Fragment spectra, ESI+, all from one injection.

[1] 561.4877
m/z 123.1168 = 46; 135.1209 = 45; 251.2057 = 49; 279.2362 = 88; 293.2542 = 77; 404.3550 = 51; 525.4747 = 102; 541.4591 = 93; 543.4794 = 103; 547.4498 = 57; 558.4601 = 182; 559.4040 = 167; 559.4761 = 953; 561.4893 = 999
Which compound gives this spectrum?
Tentative composition C36H65O4+. This scan alone may not settle the call. Elutes at 352 s.

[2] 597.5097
m/z 185.1178 = 179 C10H17O3+; 279.2344 = 411 C18H31O2+; 281.2491 = 289 C18H33O2+; 299.2609 = 266 C18H35O3+; 391.3571 = 338 C26H47O2+; 405.3746 = 519 C27H49O2+ (C9H20O4 lost); 559.4702 = 791; 560.4756 = 299; 561.4883 = 354 C36H65O4+ (2 H2O lost); 577.4850 = 999; 578.4883 = 271; 579.4995 = 462 C36H67O5+ (H2O lost); 580.5021 = 212; 595.4325 = 295
What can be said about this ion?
Tentative composition C36H69O6+. This scan alone may not settle the call. Elutes at 352 s.

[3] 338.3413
m/z 81.0688 = 87 C6H9+; 85.0982 = 89; 97.1006 = 134 C7H13+; 111.0807 = 68 C7H11O+; 111.1159 = 53 C8H15+; 125.1000 = 65; 135.1177 = 124 C10H15+; 139.1135 = 52 C9H15O+ (C13H29N lost); 212.2011 = 73 C13H26NO+ (C9H18 lost); 251.2411 = 60; 268.2647 = 47 C17H34NO+ (C5H10 lost); 303.3074 = 115 C22H39+ (H2O + NH3 lost); 321.3176 = 141 C22H41O+ (NH3 lost); 338.3406 = 999 C22H44NO+ (precursor)
What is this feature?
A weak lead: FA 22:1 amide, C22H43NO, [M+H]+. Elutes at 352 s.

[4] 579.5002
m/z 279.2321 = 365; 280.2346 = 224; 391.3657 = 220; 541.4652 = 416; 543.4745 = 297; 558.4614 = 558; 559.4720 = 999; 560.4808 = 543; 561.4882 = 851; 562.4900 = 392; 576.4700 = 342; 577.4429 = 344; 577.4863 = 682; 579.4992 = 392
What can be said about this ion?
Tentative composition C36H67O5+. Elutes at 353 s.

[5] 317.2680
m/z 83.0847 = 878 C6H11+; 97.1009 = 624 C7H13+; 111.1150 = 628 C8H15+; 137.0977 = 550 C9H13O+ (C9H24O3 lost); 137.1325 = 543 C10H17+ (C8H20O4 lost); 149.1313 = 371 C11H17+ (C7H20O4 lost); 155.1064 = 338 C9H15O2+ (C9H22O2 lost); 155.1412 = 800 C10H19O+ (C8H18O3 lost); 175.1485 = 489; 245.2244 = 483 C18H29+ (H8O4 lost); 253.2553 = 388 C17H33O+ (CH2O2 + H2O lost); 263.2414 = 999; 281.2527 = 658; 299.2592 = 807 C18H35O3+ (H2O lost)
Best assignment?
Composition C18H37O4+; not identified further. Elutes at 356 s.

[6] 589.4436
m/z 277.2203 = 27; 279.2341 = 70 C18H31O2+; 295.2318 = 20; 297.2492 = 23; 299.1427 = 28; 335.2195 = 28; 337.2363 = 73; 338.2400 = 29; 339.2526 = 41; 575.4683 = 28; 587.4295 = 43; 587.5088 = 19; 587.5468 = 23; 589.4448 = 999 C34H62NaO6+ (precursor)
Identity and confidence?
Tentative composition C34H62NaO6+. This ion alone may not settle the call. Elutes at 357 s.

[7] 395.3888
m/z 85.1009 = 566 C6H13+; 95.0869 = 477 C7H11+; 97.1019 = 299 C7H13+; 111.0810 = 265 C7H11O+; 139.1111 = 479 C9H15O+; 141.1677 = 310; 149.1329 = 380 C11H17+; 153.1258 = 374 C10H17O+; 171.1382 = 265 C10H19O2+; 191.1796 = 291 C14H23+; 213.1847 = 324 C13H25O2+ (C13H26 lost); 237.2250 = 275; 359.3699 = 530 C26H47+ (2 H2O lost); 377.3796 = 999 C26H49O+ (H2O lost)
What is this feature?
Tentative composition C26H51O2+. Elutes at 358 s.
Candidates for C26H52O3 [M+H-H2O]+, with the chance of each: 20-hydroxyhexacosanoic acid, CCCCCCC(O)CCCCCCCCCCCCCCCCCCC(=O)O (0.05) | 9-hydroxyhexacosanoic acid, CCCCCCCCCCCCCCCCCC(O)CCCCCCCC(=O)O (0.03) | 25-hydroxyhexacosanoic acid, CC(O)CCCCCCCCCCCCCCCCCCCCCCCC(=O)O (0.03) | none of these (0.89)

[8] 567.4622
m/z 141.0554 = 234 C7H9O3+; 159.0660 = 300 C7H11O4+; 245.2236 = 133 C18H29+; 277.2144 = 235 C18H29O2+; 279.2349 = 999 C18H31O2+; 280.2327 = 147; 297.2435 = 248 C18H33O3+; 391.3922 = 138 C27H51O+ (C7H12O5 lost); 549.4494 = 417 C34H61O5+ (H2O lost); 550.4576 = 189; 564.6174 = 131; 565.4289 = 160; 565.5709 = 169; 567.4574 = 404 C34H63O6+ (precursor)
Best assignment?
Tentative composition C34H63O6+. Elutes at 359 s.

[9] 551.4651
m/z 123.1166 = 122 C9H15+; 237.2198 = 125 C16H29O+; 279.2332 = 320 C18H31O2+; 417.3714 = 161 C28H49O2+ (C6H14O3 lost); 497.4345 = 285 C34H57O2+ (3 H2O lost); 498.4213 = 150; 499.4464 = 128; 515.4493 = 548 C34H59O3+ (2 H2O lost); 516.4533 = 258; 531.4395 = 188; 533.4584 = 999 C34H61O4+ (H2O lost); 534.4548 = 386; 549.4470 = 173; 551.4655 = 153 C34H63O5+ (precursor)
Which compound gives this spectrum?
Tentative composition C34H63O5+. This scan alone may not settle the call. Elutes at 359 s.

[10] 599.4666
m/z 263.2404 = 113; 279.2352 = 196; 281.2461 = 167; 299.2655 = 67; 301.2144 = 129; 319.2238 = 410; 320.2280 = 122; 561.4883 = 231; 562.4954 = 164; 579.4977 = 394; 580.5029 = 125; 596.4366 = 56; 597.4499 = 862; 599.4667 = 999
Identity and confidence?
Tentative composition C36H64NaO5+. This ion alone may not settle the call. Elutes at 360 s.

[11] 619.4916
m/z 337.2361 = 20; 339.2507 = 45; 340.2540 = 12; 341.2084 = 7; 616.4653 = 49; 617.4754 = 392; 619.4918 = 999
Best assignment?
Composition C36H68NaO6+; not identified further. This ion alone may not settle the call. Elutes at 361 s.

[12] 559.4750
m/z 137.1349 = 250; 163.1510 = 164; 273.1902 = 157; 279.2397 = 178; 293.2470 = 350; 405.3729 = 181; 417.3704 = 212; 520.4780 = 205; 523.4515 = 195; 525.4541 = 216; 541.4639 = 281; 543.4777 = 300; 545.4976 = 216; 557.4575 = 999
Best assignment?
Tentative composition C36H63O4+. This ion alone may not settle the call. Elutes at 362 s.

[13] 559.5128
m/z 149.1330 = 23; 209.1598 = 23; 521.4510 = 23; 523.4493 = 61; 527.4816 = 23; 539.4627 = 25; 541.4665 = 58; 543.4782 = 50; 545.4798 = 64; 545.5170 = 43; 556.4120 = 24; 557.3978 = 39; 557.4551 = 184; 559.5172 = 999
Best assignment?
Tentative composition C34H68N2NaO2+. This ion alone may not settle the call. Elutes at 362 s.

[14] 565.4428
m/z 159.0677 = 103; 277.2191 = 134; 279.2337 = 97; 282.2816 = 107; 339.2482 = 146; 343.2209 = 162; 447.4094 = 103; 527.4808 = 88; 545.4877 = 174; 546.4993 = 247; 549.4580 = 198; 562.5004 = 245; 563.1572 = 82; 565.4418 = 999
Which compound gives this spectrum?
No confident match or formula. Elutes at 362 s.

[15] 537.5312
m/z 281.2967 = 290 C18H37N2+; 282.2795 = 999 C18H36NO+; 283.2830 = 197; 299.2410 = 44; 299.3068 = 415 C18H39N2O+; 300.3080 = 100; 489.4693 = 49; 499.4150 = 42; 501.4701 = 66; 517.4597 = 40; 519.5245 = 45 C34H67N2O+ (H2O lost); 534.4600 = 76; 535.4251 = 57; 537.5358 = 664 C34H69N2O2+ (precursor)
What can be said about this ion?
[M+H]+ of C34H68N2O2; a weak lead is N-[2-(hexadecanoylamino)ethyl]hexadecanamide, CCCCCCCCCCCCCCCC(=O)NCCNC(=O)CCCCCCCCCCCCCCC or something close to it. Likely class: Fatty Acyls. This scan alone may not settle the call. Elutes at 362 s.
Candidates for C34H68N2O2 [M+H]+, with the chance of each: N-[2-(hexadecanoylamino)ethyl]hexadecanamide, CCCCCCCCCCCCCCCC(=O)NCCNC(=O)CCCCCCCCCCCCCCC (0.63) | none of these (0.37)

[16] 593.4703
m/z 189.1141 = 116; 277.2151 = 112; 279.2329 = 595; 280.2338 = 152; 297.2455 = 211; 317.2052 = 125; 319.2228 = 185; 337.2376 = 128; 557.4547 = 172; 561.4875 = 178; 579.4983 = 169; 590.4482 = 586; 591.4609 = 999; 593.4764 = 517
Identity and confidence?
Not annotated. Elutes at 362 s.

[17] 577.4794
m/z 279.2332 = 196 C18H31O2+; 391.3558 = 136 C26H47O2+ (C10H18O3 lost); 405.3713 = 268 C27H49O2+ (C9H16O3 lost); 435.3547 = 136; 523.4511 = 143 C36H59O2+ (3 H2O lost); 541.4568 = 252 C36H61O3+ (2 H2O lost); 543.4805 = 135; 557.4567 = 154; 559.4738 = 999 C36H63O4+ (H2O lost); 560.4771 = 499; 561.4856 = 322; 574.4473 = 148; 575.4667 = 575; 577.4846 = 216 C36H65O5+ (precursor)
Identity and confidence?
Tentative composition C36H65O5+. Elutes at 363 s.

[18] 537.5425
m/z 281.2944 = 216 C18H37N2+; 282.2810 = 999 C18H36NO+; 283.2852 = 230; 284.2870 = 90; 299.3069 = 505 C18H39N2O+; 300.3110 = 155; 310.3106 = 69 C20H40NO+; 461.4404 = 38; 489.4545 = 78; 499.4466 = 53; 501.4896 = 58; 534.3950 = 36; 534.4526 = 51; 537.5374 = 609 C34H69N2O2+ (precursor)
Which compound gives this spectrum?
[M+H]+ of C34H68N2O2; a weak lead is N-[2-(hexadecanoylamino)ethyl]hexadecanamide, CCCCCCCCCCCCCCCC(=O)NCCNC(=O)CCCCCCCCCCCCCCC or something close to it. Likely class: Fatty Acyls. Elutes at 363 s.
Candidates for C34H68N2O2 [M+H]+, with the chance of each: N-[2-(hexadecanoylamino)ethyl]hexadecanamide, CCCCCCCCCCCCCCCC(=O)NCCNC(=O)CCCCCCCCCCCCCCC (0.68) | none of these (0.32)

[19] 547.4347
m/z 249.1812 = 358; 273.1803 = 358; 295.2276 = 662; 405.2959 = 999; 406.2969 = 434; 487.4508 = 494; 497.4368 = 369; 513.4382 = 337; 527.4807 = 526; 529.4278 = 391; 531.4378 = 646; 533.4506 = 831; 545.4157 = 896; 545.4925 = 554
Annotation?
Neutral losses: H2O to 529.4278. Elutes at 364 s.

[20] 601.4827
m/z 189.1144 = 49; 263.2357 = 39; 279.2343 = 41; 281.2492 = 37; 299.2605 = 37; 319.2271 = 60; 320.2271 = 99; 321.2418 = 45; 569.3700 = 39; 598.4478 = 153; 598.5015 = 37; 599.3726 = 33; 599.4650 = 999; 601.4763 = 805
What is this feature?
Tentative composition C38H65O5+. This scan alone may not settle the call. Elutes at 367 s.

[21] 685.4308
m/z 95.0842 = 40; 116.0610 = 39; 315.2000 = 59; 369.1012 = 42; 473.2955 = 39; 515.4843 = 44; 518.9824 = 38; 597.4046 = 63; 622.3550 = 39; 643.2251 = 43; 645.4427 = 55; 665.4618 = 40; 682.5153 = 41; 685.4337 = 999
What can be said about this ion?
Tentative composition C42H63NaO4P+. This ion alone may not settle the call. Elutes at 367 s.

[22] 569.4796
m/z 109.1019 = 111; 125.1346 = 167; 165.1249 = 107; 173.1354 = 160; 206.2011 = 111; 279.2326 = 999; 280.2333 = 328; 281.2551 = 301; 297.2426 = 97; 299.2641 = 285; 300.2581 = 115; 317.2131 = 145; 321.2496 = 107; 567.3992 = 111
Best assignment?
Fragments with one fitting formula: 109.1019 C8H13+. Elutes at 370 s.

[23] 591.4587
m/z 173.1308 = 45 C13H17+; 209.1556 = 44 C13H21O2+; 279.2350 = 185 C18H31O2+; 310.3112 = 86; 311.3118 = 45; 317.2070 = 85; 319.2253 = 82 C20H31O3+; 337.2376 = 207 C20H33O4+; 338.2437 = 81; 339.2493 = 121 C20H35O4+; 343.2244 = 59; 589.3697 = 42; 589.4496 = 180; 591.4579 = 999 C36H63O6+ (precursor)
Identity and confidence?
Tentative composition C36H63O6+. This scan alone may not settle the call. Elutes at 371 s.

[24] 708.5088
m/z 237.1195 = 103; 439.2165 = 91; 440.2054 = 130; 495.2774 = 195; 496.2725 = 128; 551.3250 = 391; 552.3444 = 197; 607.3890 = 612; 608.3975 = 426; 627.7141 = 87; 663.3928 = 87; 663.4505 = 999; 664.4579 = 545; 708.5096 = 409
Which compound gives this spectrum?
Ranked ion formulas (unconfirmed): C40H70NO9+, score 0.17. Neutral losses: C2H7N to 663.4505. Elutes at 374 s.

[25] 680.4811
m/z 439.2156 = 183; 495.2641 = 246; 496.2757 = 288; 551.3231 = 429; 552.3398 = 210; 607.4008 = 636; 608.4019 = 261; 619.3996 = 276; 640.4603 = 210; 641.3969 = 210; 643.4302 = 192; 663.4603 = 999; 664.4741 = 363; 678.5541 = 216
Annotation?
[M+NH4]+ of C42H63O4P, probably Tris(2,4-di-tert-butylphenyl)phosphate, CC(C)(C)c1ccc(OP(=O)(Oc2ccc(C(C)(C)C)cc2C(C)(C)C)Oc2ccc(C(C)(C)C)cc2C(C)(C)C)c(C(C)(C)C)c1. Elutes at 375 s.

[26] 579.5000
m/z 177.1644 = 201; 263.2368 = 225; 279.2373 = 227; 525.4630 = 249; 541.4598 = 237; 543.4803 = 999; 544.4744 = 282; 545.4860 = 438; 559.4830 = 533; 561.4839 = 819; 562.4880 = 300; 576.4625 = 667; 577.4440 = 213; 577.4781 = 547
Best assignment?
Tentative composition C36H67O5+. Elutes at 376 s.

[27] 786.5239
m/z 124.0850 = 610; 184.0745 = 999; 342.7814 = 144; 343.2261 = 227; 599.4641 = 162; 608.4055 = 153 C34H59NO6P+ (C8H18O4 lost); 618.4886 = 203; 619.3233 = 153; 620.4276 = 174; 625.4254 = 209; 645.4430 = 150; 782.5639 = 230; 783.5675 = 212; 784.5781 = 180
What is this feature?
Tentative composition C42H77NO10P+. This scan alone may not settle the call. Elutes at 377 s.

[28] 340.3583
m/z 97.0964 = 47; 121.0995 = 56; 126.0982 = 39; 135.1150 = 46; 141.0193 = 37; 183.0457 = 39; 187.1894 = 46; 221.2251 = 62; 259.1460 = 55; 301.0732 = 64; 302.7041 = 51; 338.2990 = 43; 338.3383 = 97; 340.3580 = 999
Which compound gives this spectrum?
Tentative composition C22H46NO+. This scan alone may not settle the call. Elutes at 378 s.

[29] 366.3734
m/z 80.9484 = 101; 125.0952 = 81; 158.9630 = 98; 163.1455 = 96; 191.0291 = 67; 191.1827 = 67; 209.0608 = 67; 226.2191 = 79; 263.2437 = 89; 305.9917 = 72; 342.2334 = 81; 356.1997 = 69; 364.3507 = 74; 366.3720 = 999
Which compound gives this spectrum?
Composition C24H48NO+; not identified further. This scan alone may not settle the call. Elutes at 380 s.

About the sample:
Sample origin: Homo sapiens
Mass spectrometer: maXis
Preparation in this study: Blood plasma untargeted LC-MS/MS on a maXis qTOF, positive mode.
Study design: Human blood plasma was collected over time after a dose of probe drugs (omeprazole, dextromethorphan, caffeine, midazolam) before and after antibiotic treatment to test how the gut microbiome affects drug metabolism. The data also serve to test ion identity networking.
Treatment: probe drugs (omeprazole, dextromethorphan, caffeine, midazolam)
Clinical group: before antibiotics
Time: 480 min after dosing
Method: LC-MS/MS positive mode maXis
Material: blood plasma
Dataset: INN - Drug Metabolism Blood
Keywords: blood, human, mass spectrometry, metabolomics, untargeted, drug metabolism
